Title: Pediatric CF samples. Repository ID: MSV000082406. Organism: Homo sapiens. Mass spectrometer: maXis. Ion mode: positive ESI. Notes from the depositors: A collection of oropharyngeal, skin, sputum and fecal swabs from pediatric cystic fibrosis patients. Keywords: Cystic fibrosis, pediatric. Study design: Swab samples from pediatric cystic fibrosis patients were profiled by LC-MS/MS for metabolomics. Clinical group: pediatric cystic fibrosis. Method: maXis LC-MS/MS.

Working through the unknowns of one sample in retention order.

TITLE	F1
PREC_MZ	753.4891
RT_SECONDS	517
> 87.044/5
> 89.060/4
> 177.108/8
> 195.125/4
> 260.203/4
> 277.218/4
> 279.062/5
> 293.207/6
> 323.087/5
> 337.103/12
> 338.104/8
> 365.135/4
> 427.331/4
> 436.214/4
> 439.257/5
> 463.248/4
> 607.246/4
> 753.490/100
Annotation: Low-mass fragments fit 89.060 C4H9O2+, 87.044 C4H7O2+. Commonly read as 89.060 (polyethylene glycol unit), though other structures fit. No confident formula. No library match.

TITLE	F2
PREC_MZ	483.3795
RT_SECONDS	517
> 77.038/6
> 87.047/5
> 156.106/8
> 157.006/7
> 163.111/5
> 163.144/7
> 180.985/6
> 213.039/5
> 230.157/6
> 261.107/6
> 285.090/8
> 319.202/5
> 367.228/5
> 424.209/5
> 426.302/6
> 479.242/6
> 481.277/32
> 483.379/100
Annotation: Low-mass fragments fit 163.144 C7H19N2O2+, 77.038 C6H5+. No confident formula. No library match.

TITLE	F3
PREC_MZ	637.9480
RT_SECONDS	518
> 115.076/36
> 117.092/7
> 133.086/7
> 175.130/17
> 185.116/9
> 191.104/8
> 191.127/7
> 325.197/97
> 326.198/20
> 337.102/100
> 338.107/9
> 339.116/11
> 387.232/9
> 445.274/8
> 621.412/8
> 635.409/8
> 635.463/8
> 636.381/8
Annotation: Low-mass fragments fit 133.086 C6H13O3+, 115.076 C6H11O2+. No confident formula. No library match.

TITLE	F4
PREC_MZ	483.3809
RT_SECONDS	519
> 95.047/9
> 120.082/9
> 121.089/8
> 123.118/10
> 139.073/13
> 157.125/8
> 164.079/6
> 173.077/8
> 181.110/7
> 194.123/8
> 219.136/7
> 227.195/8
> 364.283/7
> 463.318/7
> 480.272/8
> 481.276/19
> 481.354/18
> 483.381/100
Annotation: No confident formula. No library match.

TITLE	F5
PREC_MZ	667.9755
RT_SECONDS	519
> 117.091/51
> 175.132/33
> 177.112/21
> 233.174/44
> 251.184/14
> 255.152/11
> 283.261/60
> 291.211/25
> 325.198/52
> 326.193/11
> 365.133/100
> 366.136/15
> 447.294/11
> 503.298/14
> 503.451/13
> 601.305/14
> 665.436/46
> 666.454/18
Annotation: Low-mass fragments fit 117.091 C6H13O2+. No confident formula. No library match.

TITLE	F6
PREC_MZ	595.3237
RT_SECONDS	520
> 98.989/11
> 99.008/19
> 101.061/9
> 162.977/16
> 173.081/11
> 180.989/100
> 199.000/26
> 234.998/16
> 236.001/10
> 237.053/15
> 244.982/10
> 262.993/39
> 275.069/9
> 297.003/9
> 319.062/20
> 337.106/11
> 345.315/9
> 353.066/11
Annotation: No confident formula. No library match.

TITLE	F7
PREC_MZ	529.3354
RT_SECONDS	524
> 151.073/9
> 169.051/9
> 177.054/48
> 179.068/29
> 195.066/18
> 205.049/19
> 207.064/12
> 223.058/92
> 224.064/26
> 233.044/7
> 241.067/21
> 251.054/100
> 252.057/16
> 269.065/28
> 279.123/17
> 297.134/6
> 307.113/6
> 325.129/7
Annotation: Best ion formula, uncertain: C28H49O9+. This ion alone may not settle the call.
Fragment ions: 177.054 C10H9O3+; 205.049 C11H9O4+; 207.064 C11H11O4+; 223.058 C11H11O5+; 233.044 C12H9O5+; 251.054 C12H11O6+; 269.065 C12H13O7+

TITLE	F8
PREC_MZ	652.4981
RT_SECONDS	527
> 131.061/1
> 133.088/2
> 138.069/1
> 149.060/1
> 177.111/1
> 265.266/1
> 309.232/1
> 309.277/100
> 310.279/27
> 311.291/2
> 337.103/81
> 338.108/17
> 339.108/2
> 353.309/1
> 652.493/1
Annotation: [M+NH4]+ of C34H66O10; a weak lead is CCCCCCCCC=CCCCCCCCC(=O)OCCOCCOCCOCCOCCOCCOCCOCCO or something close to it.

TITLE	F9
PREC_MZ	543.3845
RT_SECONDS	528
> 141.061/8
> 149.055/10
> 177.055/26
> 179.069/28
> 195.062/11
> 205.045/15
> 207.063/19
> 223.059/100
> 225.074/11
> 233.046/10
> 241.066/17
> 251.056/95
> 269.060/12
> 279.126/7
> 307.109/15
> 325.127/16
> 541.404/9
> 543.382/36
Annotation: Best ion formula, uncertain: C28H56NaO8+. This ion alone may not settle the call.

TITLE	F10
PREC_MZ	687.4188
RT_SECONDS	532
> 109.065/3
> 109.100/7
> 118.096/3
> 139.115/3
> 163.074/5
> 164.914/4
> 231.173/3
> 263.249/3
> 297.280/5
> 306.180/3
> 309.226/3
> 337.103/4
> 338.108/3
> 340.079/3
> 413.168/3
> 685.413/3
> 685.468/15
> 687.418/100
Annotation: Low-mass fragments fit 109.100 C8H13+, 109.065 C7H9O+. No confident formula. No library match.

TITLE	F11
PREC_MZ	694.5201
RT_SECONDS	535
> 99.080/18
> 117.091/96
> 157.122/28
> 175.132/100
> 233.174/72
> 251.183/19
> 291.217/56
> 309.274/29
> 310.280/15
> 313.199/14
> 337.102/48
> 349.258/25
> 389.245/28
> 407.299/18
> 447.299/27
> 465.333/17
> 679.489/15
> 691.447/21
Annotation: Low-mass fragments fit 157.122 C9H17O2+, 117.091 C6H13O2+. No confident formula. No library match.

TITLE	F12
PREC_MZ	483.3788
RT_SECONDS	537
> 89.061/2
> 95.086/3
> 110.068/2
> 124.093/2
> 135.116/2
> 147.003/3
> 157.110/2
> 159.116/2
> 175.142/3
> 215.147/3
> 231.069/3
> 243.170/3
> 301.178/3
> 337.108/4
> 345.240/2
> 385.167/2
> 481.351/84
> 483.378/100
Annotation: Best ion formula, uncertain: C30H52NaO3+. This scan alone may not settle the call.

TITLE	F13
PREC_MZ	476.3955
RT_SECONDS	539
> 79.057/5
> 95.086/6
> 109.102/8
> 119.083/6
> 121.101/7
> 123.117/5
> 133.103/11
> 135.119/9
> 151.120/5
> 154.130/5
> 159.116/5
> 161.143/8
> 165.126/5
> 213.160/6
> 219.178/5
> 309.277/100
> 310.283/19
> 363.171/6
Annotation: Best ion formula, uncertain: C26H54NO6+. This scan alone may not settle the call. Some main peaks are unassigned, so the spectrum may be mixed.

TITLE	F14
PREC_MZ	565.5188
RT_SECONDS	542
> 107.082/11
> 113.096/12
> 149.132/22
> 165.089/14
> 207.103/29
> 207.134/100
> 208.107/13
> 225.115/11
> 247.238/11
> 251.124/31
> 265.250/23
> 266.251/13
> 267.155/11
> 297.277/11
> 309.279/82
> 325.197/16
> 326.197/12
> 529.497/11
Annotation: Best ion formula, uncertain: C36H69O4+. This scan alone may not settle the call. Some main peaks are unassigned, so the spectrum may be mixed.

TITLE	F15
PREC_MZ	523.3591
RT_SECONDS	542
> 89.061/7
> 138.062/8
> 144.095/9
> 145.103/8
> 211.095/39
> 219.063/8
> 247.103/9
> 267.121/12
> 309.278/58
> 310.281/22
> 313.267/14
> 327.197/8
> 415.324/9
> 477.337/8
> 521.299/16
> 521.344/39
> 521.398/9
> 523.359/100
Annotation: The ion is C28H52NaO7+. This scan alone may not settle the call.

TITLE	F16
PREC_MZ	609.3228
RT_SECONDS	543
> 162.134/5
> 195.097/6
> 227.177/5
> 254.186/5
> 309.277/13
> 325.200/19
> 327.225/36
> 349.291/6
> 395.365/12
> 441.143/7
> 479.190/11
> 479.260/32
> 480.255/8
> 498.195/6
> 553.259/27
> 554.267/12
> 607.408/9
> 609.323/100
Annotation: Neutral losses: C4H8 to 553.259. No confident formula. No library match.

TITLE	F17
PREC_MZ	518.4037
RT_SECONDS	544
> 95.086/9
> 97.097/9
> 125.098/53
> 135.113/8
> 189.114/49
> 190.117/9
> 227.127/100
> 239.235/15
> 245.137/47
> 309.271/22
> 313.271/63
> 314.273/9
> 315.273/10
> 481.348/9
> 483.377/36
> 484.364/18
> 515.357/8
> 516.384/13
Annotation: Best ion formula, uncertain: C28H56NO7+.
Fragment ions: 95.086 C7H11+; 189.114 C12H15NO+•; 227.127 C12H19O4+; 245.137 C12H21O5+; 313.271 C19H37O3+; 484.364 C27H50NO6+

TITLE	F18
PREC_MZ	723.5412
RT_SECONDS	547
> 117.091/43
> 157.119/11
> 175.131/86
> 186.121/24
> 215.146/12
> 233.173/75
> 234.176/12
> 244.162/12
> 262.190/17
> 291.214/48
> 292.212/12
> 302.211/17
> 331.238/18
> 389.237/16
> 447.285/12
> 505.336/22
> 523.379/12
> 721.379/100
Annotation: Low-mass fragments fit 117.091 C6H13O2+. No confident formula. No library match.

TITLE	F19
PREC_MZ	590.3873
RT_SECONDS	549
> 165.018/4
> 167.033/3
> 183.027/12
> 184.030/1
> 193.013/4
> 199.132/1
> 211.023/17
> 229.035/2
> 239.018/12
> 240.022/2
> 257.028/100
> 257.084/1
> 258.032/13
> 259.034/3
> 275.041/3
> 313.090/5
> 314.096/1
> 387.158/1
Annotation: Best ion formula, uncertain: C30H56NO10+.
Fragment ions: 165.018 C8H5O4+; 183.027 C8H7O5+; 193.013 C9H5O5+; 211.023 C9H7O6+; 239.018 C10H7O7+; 257.028 C10H9O8+; 313.090 C14H17O8+

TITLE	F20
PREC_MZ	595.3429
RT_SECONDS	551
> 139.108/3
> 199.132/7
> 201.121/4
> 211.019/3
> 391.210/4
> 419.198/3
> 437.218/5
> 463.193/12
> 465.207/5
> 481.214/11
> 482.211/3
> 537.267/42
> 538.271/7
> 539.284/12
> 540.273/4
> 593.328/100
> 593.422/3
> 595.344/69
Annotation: Best ion formula, uncertain: C30H52NaO10+.

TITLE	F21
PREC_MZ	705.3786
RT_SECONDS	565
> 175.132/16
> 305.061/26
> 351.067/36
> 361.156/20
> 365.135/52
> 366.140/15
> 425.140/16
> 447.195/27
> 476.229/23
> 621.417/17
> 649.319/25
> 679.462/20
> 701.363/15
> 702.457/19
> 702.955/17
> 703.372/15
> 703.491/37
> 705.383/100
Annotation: Best ion formula, uncertain: C36H58NaO12+. This scan alone may not settle the call.

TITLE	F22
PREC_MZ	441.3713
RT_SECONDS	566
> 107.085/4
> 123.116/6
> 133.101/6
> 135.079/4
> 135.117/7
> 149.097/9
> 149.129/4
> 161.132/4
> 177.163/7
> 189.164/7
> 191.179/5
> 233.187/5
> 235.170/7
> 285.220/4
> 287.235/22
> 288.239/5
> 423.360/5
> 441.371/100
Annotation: Ion C30H49O2+, likely [M+H]+ of C30H48O2; structure open.
Ranked candidates for C30H48O2 [M+H]+: 0.21 11-oxo-alpha-amyrin, CC1CCC2(C)CCC3(C)C(=CC(=O)C4C5(C)CCC(O)C(C)(C)C5CCC43C)C2C1C; 0.03 Betulinaldehyde, C=C(C)C1CCC2(C=O)CCC3(C)C(CCC4C5(C)CCC(O)C(C)(C)C5CCC43C)C12; 0.76 something else
Fragment ions: 107.085 C8H11+; 123.116 C9H15+; 133.101 C10H13+; 135.117 C10H15+; 149.097 C10H13O+; 161.132 C12H17+; 177.163 C13H21+; 191.179 C14H23+; 285.220 C20H29O+; 287.235 C20H31O+; 423.360 C30H47O+; 441.371 C30H49O2+ (precursor)

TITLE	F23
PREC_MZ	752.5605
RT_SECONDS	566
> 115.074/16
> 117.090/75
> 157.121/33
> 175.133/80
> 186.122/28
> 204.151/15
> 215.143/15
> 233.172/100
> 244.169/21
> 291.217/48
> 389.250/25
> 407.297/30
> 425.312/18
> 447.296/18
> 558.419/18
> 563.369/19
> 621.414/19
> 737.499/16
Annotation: Best ion formula, uncertain: C43H79NO7P+. This scan alone may not settle the call.

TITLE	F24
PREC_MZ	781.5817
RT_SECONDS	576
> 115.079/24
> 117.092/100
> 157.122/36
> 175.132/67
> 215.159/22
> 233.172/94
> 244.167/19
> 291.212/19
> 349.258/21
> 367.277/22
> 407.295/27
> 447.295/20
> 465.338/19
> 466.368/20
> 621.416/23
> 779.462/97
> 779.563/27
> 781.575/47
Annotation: Low-mass fragments fit 157.122 C9H17O2+. No confident formula. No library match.

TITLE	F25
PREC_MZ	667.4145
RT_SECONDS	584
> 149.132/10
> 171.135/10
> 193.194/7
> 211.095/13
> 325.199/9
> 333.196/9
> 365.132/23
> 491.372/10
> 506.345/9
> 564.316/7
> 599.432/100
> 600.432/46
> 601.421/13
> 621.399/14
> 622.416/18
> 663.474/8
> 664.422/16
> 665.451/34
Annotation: Best ion formula, uncertain: C38H60NaO8+. This scan alone may not settle the call.
